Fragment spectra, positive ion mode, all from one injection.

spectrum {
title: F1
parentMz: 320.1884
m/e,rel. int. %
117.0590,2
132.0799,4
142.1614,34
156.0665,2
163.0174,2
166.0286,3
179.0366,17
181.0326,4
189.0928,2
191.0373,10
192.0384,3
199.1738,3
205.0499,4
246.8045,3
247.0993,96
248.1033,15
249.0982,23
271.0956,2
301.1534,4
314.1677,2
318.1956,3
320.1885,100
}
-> Best structure, with high confidence: Chloroquine, CCN(CC)CCCC(C)Nc1ccnc2cc(Cl)ccc12 (C18H26ClN3, [M+H]+). Class: Quinolines and derivatives. This scan alone may not settle the call. tR 184 s.
Candidates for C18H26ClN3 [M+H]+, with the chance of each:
- Chloroquine, CCN(CC)CCCC(C)Nc1ccnc2cc(Cl)ccc12: 0.93
- other: 0.07
Peak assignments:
- 320.1885 C18H27ClN3+ (precursor)
- 247.0993 C14H16ClN2+ from *CCCC(C)Nc1ccnc2cc(Cl)ccc12
- 191.0373 C10H8ClN2+ (C8H19N lost)
- 179.0366 C9H8ClN2+ from *Nc1ccnc2cc(Cl)ccc12
- 132.0799 C9H10N+ (C9H17ClN2 lost)

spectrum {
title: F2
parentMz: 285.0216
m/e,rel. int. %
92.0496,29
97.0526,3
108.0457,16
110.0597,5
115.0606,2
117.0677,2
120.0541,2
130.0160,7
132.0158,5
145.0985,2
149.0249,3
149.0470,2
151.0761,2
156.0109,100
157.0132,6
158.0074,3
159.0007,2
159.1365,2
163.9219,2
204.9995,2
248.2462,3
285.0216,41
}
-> [M+H]+ of C10H9ClN4O2S, probably Sulfachloropyridazine, Nc1ccc(S(=O)(=O)Nc2ccc(Cl)nn2)cc1. Class: Benzene and substituted derivatives. tR 178 s.
Candidates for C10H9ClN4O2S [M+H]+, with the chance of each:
- Sulfachloropyridazine, Nc1ccc(S(=O)(=O)Nc2ccc(Cl)nn2)cc1: 0.89
- Sulfaclozine, Nc1ccc(S(=O)(=O)Nc2cncc(Cl)n2)cc1: 0.04
- other: 0.07
Peak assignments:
- 285.0216 C10H10ClN4O2S+ (precursor)
- 156.0109 C6H6NO2S+ from *S(=O)(=O)c1ccc(N)cc1
- 130.0160 C4H5ClN3+ from *Nc1ccc(Cl)nn1
- 110.0597 C6H8NO+ (C4H2ClN3OS lost)
- 92.0496 C6H6N+ from *c1ccc(N)cc1

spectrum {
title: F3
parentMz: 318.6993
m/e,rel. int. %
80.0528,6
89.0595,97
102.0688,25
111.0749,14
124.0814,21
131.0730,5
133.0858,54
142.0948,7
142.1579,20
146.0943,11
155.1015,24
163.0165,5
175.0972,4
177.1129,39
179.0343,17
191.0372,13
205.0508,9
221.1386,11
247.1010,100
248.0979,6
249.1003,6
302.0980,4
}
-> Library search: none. Formula: undetermined. By mass alone: 89.0595 C4H9O2+. tR 190 s.

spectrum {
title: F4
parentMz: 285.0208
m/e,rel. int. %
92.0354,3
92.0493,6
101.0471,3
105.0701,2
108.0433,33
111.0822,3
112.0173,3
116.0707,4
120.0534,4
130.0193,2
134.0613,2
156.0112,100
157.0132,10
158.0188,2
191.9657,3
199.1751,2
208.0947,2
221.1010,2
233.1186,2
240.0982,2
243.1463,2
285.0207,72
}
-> [M+H]+ of C10H9ClN4O2S, probably Sulfachloropyridazine, Nc1ccc(S(=O)(=O)Nc2ccc(Cl)nn2)cc1. Class: Benzene and substituted derivatives. tR 181 s.
Candidates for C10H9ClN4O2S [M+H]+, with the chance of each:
- Sulfachloropyridazine, Nc1ccc(S(=O)(=O)Nc2ccc(Cl)nn2)cc1: 0.88
- Sulfaclozine, Nc1ccc(S(=O)(=O)Nc2cncc(Cl)n2)cc1: 0.04
- other: 0.08
Peak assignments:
- 285.0207 C10H10ClN4O2S+ (precursor)
- 156.0112 C6H6NO2S+ from *S(=O)(=O)c1ccc(N)cc1
- 108.0433 C6H6NO+ (C4H4ClN3OS lost)
- 92.0493 C6H6N+ from *c1ccc(N)cc1

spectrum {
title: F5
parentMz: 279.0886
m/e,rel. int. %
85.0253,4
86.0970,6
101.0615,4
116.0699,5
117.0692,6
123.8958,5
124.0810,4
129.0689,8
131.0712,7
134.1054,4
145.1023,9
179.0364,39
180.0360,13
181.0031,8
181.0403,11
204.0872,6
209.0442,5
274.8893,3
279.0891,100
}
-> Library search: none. Formula: undetermined. By mass alone: 129.0689 C10H9+, 117.0692 C9H9+, 86.0970 C5H12N+. tR 184 s.

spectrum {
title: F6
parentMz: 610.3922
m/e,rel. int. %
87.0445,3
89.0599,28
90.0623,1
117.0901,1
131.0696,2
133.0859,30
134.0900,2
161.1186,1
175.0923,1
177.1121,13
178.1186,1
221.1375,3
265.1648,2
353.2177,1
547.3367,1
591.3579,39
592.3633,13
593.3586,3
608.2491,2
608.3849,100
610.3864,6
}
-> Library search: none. Formula: undetermined. By mass alone: 89.0599 C4H9O2+. tR 188 s.

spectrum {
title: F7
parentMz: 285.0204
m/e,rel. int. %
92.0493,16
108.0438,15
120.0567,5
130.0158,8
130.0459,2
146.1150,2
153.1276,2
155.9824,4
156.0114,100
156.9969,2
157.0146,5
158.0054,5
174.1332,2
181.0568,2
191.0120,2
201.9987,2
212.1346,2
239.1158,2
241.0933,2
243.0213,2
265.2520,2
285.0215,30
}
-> [M+H]+ of C10H9ClN4O2S, probably Sulfachloropyridazine, Nc1ccc(S(=O)(=O)Nc2ccc(Cl)nn2)cc1. Class: Benzene and substituted derivatives. tR 180 s.
Candidates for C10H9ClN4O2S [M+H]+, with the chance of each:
- Sulfachloropyridazine, Nc1ccc(S(=O)(=O)Nc2ccc(Cl)nn2)cc1: 0.89
- Sulfaclozine, Nc1ccc(S(=O)(=O)Nc2cncc(Cl)n2)cc1: 0.04
- other: 0.07
Peak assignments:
- 285.0215 C10H10ClN4O2S+ (precursor)
- 156.0114 C6H6NO2S+ from *S(=O)(=O)c1ccc(N)cc1
- 130.0158 C4H5ClN3+ from *Nc1ccc(Cl)nn1
- 108.0438 C6H6NO+ (C4H4ClN3OS lost)
- 92.0493 C6H6N+ from *c1ccc(N)cc1

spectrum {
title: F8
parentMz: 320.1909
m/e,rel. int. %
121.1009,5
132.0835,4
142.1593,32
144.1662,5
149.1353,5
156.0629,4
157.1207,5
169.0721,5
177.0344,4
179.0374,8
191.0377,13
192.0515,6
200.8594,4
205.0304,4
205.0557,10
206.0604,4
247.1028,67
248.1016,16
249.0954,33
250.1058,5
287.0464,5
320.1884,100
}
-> The ion is C18H27ClN3+. This scan alone may not settle the call. tR 181 s.

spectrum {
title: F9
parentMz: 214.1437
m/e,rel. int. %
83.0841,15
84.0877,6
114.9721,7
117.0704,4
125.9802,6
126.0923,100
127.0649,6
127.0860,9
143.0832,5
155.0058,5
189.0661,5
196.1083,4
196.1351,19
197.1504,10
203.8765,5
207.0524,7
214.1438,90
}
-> The ion is C11H20NO3+. This scan alone may not settle the call. tR 176 s.

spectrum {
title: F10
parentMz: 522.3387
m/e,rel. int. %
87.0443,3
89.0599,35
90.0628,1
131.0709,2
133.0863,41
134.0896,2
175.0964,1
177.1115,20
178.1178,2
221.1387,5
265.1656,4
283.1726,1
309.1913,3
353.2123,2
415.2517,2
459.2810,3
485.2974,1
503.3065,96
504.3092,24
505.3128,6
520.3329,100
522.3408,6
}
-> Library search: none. Formula: undetermined. By mass alone: 89.0599 C4H9O2+. tR 176 s.

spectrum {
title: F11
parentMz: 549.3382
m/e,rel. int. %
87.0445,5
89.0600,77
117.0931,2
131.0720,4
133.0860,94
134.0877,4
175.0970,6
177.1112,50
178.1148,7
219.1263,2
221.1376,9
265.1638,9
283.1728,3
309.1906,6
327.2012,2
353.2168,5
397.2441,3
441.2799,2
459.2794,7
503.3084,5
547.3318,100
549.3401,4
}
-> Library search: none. Formula: undetermined. By mass alone: 89.0600 C4H9O2+, 87.0445 C4H7O2+. tR 182 s.

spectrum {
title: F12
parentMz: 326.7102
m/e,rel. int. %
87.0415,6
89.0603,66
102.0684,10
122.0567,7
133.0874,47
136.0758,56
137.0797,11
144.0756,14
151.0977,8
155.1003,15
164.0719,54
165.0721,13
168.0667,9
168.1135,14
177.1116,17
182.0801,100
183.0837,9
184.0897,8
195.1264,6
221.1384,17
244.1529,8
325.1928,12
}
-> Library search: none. Formula: undetermined. By mass alone: 89.0603 C4H9O2+. tR 190 s.

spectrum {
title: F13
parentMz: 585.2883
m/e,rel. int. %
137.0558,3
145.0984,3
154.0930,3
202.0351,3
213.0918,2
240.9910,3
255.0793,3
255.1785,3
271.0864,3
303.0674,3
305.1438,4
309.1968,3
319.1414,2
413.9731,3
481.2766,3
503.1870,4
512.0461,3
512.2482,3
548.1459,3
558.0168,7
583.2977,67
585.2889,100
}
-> Ion formula probably C24H50KO13+. This scan alone may not settle the call. tR 183 s.

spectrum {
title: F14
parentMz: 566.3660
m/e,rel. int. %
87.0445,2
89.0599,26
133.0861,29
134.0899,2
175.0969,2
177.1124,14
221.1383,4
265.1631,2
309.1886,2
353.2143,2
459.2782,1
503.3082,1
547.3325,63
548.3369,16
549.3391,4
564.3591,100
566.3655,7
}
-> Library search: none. Formula: undetermined. By mass alone: 89.0599 C4H9O2+. tR 181 s.

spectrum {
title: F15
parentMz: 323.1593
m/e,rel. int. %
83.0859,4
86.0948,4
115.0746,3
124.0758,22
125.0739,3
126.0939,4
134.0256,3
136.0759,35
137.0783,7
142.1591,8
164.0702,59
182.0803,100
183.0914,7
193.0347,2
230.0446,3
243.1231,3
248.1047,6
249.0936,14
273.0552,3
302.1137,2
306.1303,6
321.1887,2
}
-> Ion formula probably C16H23N2O5+. tR 178 s.
Peak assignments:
- 182.0803 C9H12NO3+ (C7H11NO2 lost)
- 164.0702 C9H10NO2+ (C7H13NO3 lost)
- 136.0759 C8H10NO+ (C8H13NO4 lost)
- 124.0758 C7H10NO+ (C9H13NO4 lost)

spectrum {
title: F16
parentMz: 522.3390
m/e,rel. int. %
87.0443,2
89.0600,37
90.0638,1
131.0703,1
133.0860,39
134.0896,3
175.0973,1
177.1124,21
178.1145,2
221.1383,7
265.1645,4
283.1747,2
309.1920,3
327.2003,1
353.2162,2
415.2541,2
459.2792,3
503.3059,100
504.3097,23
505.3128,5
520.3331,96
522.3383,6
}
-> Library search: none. Formula: undetermined. By mass alone: 89.0600 C4H9O2+. tR 177 s.

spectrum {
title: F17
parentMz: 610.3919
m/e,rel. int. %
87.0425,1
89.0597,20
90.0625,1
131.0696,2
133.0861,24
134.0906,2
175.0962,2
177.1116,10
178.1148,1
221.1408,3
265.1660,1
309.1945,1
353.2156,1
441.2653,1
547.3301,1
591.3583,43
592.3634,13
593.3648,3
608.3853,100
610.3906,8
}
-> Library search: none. Formula: undetermined. By mass alone: 89.0597 C4H9O2+. tR 186 s.

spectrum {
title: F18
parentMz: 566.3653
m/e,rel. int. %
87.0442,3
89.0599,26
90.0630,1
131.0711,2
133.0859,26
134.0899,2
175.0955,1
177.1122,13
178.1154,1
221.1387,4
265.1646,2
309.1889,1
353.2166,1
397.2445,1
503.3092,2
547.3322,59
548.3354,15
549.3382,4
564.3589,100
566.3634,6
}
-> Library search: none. Formula: undetermined. By mass alone: 89.0599 C4H9O2+. tR 182 s.

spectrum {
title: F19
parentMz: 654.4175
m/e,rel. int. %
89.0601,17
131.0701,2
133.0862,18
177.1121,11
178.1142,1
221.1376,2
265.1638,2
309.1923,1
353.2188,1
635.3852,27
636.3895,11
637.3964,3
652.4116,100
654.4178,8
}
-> [M+NH4]+ of C28H58O15, probably HO-PEG14-OH, OCCOCCOCCOCCOCCOCCOCCOCCOCCOCCOCCOCCOCCOCCO. Class: Organooxygen compounds. What was isolated is the M+2 isotope of that ion. tR 190 s.

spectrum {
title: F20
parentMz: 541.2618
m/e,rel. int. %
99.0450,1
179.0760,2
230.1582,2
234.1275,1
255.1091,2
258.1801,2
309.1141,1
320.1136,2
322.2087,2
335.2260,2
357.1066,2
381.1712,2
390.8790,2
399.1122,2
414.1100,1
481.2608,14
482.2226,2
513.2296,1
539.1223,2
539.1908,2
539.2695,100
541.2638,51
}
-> Ion formula probably C22H46KO12+. This scan alone may not settle the call. Much of the strong signal is not assigned to this ion. tR 178 s.

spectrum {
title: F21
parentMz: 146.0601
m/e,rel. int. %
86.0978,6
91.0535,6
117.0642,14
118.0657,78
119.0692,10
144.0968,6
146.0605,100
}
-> The ion is C9H8NO+. This scan alone may not settle the call. tR 187 s.
Peak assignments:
- 146.0605 C9H8NO+ (precursor)
- 118.0657 C8H8N+ (CO lost)
- 91.0535 C7H7+ (C2HNO lost)

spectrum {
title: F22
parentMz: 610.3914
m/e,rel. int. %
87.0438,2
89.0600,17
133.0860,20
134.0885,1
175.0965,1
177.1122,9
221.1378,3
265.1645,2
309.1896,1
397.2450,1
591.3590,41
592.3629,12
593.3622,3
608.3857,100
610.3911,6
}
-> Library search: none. Formula: undetermined. By mass alone: 89.0600 C4H9O2+. tR 187 s.

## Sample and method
Source: Homo sapiens
Mass spectrometer: maXis
Study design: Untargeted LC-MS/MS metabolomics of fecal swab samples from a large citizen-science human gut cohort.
Material: feces
Extract: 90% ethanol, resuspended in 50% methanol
Clinical group: healthy
Project: AmericanGut3K dataset
